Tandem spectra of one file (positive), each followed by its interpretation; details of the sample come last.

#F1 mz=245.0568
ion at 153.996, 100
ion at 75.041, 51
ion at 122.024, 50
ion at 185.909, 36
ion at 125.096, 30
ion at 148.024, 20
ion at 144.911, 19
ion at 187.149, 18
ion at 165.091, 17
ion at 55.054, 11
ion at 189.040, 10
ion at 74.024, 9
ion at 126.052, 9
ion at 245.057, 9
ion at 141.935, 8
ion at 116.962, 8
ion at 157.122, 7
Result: Low-mass fragments fit 165.091 C10H13O2+, 125.096 C8H13O+, 74.024 C2H4NO2+, 55.054 C4H7+.

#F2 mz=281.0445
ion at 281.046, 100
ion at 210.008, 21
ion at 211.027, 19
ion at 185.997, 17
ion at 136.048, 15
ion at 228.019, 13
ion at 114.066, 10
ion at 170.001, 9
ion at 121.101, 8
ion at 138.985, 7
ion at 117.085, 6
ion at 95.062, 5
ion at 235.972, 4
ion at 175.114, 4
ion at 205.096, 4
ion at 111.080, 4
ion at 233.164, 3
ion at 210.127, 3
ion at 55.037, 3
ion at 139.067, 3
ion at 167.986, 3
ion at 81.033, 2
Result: Low-mass fragments fit 81.033 C5H5O+.

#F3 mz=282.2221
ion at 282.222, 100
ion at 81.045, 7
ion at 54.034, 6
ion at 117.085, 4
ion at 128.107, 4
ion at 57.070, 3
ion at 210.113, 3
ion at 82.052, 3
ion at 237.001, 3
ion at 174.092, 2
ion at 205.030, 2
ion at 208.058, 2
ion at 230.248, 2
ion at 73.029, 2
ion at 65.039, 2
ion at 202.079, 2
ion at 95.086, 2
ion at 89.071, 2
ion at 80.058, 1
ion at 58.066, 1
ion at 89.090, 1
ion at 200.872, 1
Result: Low-mass fragments fit 81.045 C4H5N2+, 73.029 C3H5O2+, 65.039 C5H5+, 57.070 C4H9+, 54.034 C3H4N+.

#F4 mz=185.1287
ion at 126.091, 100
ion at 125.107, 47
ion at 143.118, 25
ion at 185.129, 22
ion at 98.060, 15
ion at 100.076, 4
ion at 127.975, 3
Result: Losses from the precursor: C2H2O to 143.118, C2H4O2 to 125.107. Likely N-[3-(2-oxopyrrolidin-1-yl)propyl]acetamide, CC(=O)NCCCN1CCCC1=O (C9H16N2O2, [M+H]+). Likely class: Pyrrolidines.
Chance of each structure for C9H16N2O2 [M+H]+: N-[3-(2-oxopyrrolidin-1-yl)propyl]acetamide, CC(=O)NCCCN1CCCC1=O, p=76% | not listed, p=24%

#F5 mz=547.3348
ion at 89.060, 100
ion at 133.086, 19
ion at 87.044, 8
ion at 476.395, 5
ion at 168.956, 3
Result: Likely dodecaethylene glycol, OCCOCCOCCOCCOCCOCCOCCOCCOCCOCCOCCOCCO (C24H50O13, [M+H]+). Likely class: Organooxygen compounds.
Chance of each structure for C24H50O13 [M+H]+: dodecaethylene glycol, OCCOCCOCCOCCOCCOCCOCCOCCOCCOCCOCCOCCO, p=82% | not listed, p=18%

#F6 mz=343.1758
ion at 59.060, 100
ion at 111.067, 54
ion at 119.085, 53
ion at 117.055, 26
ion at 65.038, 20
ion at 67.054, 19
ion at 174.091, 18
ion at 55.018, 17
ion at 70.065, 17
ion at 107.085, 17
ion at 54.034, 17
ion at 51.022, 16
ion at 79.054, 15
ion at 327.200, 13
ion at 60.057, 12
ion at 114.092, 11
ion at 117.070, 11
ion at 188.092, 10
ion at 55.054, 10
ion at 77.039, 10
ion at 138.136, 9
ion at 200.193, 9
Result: Low-mass fragments fit 119.085 C9H11+, 117.055 C5H9O3+, 111.067 C4H7N4+, 65.038 C5H5+, 59.060 C2H7N2+.

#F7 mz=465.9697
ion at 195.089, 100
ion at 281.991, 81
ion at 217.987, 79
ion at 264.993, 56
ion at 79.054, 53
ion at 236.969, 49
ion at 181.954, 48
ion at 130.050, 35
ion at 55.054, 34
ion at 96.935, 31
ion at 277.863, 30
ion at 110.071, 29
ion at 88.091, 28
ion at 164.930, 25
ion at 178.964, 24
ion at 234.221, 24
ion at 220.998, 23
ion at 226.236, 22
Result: Low-mass fragments fit 130.050 C5H8NO3+, 110.071 C5H8N3+, 79.054 C6H7+, 55.054 C4H7+.

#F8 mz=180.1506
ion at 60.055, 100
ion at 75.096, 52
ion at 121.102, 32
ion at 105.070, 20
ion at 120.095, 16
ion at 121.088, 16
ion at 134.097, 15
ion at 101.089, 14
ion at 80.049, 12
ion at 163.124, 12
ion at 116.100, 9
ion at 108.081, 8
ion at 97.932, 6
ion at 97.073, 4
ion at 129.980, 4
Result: Losses from the precursor: NH3 to 163.124. Low-mass fragments fit 134.097 C9H12N+, 108.081 C7H10N+, 105.070 C8H9+, 80.049 C5H6N+.
